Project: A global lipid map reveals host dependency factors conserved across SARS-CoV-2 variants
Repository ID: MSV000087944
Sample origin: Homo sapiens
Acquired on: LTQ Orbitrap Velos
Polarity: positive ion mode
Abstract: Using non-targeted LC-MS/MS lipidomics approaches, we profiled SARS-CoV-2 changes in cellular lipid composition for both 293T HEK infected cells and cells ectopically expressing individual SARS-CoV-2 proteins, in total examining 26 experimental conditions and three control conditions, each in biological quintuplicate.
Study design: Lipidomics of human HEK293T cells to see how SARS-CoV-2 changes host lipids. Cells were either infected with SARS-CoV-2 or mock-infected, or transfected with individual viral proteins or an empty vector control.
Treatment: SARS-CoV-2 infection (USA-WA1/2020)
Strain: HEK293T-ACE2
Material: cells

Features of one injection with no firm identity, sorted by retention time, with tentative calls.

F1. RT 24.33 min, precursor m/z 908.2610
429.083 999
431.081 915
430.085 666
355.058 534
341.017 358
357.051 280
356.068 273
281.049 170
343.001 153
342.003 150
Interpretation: Reads as siloxane background ion. This scan alone may not settle the call.

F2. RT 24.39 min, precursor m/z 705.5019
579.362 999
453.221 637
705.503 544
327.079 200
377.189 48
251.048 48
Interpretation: Tentative formulas, best first: C45H70O4P+, score 0.26; C35H69N4O10+, score 0.10.

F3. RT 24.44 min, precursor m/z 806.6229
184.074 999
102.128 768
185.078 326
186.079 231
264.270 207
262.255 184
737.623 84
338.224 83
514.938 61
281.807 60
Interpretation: Fragments with one fitting formula: 102.128 C6H16N+.

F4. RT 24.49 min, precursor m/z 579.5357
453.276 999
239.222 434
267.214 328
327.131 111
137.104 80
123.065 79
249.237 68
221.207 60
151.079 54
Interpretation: Composition C37H71O4+; not identified further. This scan alone may not settle the call. Some main peaks are unassigned, so the spectrum may be mixed.

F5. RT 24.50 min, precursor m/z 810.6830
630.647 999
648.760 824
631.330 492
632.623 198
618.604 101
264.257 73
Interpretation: Ion formula probably C48H92NO8+. Some main peaks are unassigned, so the spectrum may be mixed.

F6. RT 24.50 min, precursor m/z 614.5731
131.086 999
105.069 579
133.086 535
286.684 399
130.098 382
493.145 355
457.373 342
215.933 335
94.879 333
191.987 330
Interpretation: Ion formula probably C37H76NO5+.

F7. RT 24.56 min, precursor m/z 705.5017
579.362 999 (C36H52O4P+)
705.504 808 (precursor)
453.221 610 (C27H34O4P+)
327.080 204 (C18H16O4P+)
Interpretation: Ion formula probably C45H70O4P+. This scan alone may not settle the call.
Ranked candidates for C45H69O4P [M+H]+: tris(2-nonylphenyl) phosphate, CCCCCCCCCc1ccccc1OP(=O)(Oc1ccccc1CCCCCCCCC)Oc1ccccc1CCCCCCCCC 25%; tris(4-nonylphenyl) phosphate, CCCCCCCCCc1ccc(OP(=O)(Oc2ccc(CCCCCCCCC)cc2)Oc2ccc(CCCCCCCCC)cc2)cc1 3%; none of these 72%

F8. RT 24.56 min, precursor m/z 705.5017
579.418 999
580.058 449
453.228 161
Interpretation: Ion formula probably C45H70O4P+. This scan alone may not settle the call. Some main peaks are unassigned, so the spectrum may be mixed.

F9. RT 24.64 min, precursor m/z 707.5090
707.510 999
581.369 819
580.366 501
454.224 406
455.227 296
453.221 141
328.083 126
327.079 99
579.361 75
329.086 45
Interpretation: Ion formula probably C45H70O4P+. What was isolated is the M+2 isotope of that ion.

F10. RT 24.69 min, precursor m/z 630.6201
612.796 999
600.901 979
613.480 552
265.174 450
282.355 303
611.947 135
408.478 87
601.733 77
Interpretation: Composition C42H80NO2+; not identified further. This scan alone may not settle the call. Some main peaks are unassigned, so the spectrum may be mixed.

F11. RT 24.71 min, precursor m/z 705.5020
579.362 999 (C36H52O4P+)
705.503 975 (precursor)
453.221 519 (C27H34O4P+)
327.079 151 (C18H16O4P+)
Interpretation: Ion formula probably C45H70O4P+. This scan alone may not settle the call.
Ranked candidates for C45H69O4P [M+H]+: tris(2-nonylphenyl) phosphate, CCCCCCCCCc1ccccc1OP(=O)(Oc1ccccc1CCCCCCCCC)Oc1ccccc1CCCCCCCCC 25%; tris(4-nonylphenyl) phosphate, CCCCCCCCCc1ccc(OP(=O)(Oc2ccc(CCCCCCCCC)cc2)Oc2ccc(CCCCCCCCC)cc2)cc1 3%; none of these 72%

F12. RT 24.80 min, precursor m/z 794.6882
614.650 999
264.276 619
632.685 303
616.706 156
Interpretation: Composition C48H92NO7+; not identified further. This scan alone may not settle the call.

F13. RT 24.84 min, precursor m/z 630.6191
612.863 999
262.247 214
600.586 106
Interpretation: Ion formula probably C42H80NO2+. Some main peaks are unassigned, so the spectrum may be mixed.

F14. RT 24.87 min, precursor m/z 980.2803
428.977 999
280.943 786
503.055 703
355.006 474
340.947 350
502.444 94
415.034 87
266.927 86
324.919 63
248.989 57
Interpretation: Reads as siloxane background ion. This scan alone may not settle the call.

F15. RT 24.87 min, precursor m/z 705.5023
579.362 999 (C36H52O4P+)
705.503 729 (precursor)
453.221 649 (C27H34O4P+)
327.080 245 (C18H16O4P+)
Interpretation: Ion formula probably C45H70O4P+. This scan alone may not settle the call.
Ranked candidates for C45H69O4P [M+H]+: tris(2-nonylphenyl) phosphate, CCCCCCCCCc1ccccc1OP(=O)(Oc1ccccc1CCCCCCCCC)Oc1ccccc1CCCCCCCCC 25%; tris(4-nonylphenyl) phosphate, CCCCCCCCCc1ccc(OP(=O)(Oc2ccc(CCCCCCCCC)cc2)Oc2ccc(CCCCCCCCC)cc2)cc1 3%; none of these 72%
